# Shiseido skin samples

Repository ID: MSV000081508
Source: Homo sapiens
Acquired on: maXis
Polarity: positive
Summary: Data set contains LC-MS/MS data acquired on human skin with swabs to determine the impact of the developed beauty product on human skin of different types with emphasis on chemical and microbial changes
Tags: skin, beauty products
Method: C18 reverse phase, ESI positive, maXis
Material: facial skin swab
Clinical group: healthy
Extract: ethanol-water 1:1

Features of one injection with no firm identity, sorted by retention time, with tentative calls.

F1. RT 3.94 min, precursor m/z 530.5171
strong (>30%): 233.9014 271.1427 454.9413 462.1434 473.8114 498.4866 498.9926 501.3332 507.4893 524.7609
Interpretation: Losses from the precursor: CH4O to 498.4866.

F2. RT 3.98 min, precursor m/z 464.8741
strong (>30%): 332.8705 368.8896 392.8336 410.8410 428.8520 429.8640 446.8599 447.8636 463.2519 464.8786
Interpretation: Losses from the precursor: H2O to 446.8599, 2 H2O to 428.8520, 3 H2O to 410.8410.

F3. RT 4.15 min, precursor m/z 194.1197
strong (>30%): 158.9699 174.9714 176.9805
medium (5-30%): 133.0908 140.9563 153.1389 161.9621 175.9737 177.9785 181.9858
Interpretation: Likely inorganic or metal-containing ion. (p = 0.80)

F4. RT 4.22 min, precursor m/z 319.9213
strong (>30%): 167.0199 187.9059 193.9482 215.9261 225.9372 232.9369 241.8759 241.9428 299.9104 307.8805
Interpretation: Losses from the precursor: C6H6 to 241.8759.

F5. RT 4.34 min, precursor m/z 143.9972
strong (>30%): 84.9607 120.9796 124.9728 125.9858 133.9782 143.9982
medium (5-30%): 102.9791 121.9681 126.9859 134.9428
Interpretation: Likely inorganic or metal-containing ion. (p = 0.80)

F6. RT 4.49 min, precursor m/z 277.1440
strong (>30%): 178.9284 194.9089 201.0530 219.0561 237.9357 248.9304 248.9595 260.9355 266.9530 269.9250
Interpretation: Tentative composition C14H22NaO4+. Another ion of the same compound would help confirm this. Some main peaks are unassigned, so the spectrum may be mixed.

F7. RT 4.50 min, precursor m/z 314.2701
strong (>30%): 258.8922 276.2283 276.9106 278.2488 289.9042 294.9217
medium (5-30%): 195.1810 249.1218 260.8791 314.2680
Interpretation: Tentative composition C18H36NO3+. Some main peaks are unassigned, so the spectrum may be mixed.

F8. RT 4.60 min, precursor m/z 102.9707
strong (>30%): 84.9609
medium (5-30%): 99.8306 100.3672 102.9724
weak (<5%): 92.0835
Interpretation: Likely inorganic or metal-containing ion. This scan alone may not settle the call. (p = 0.77)
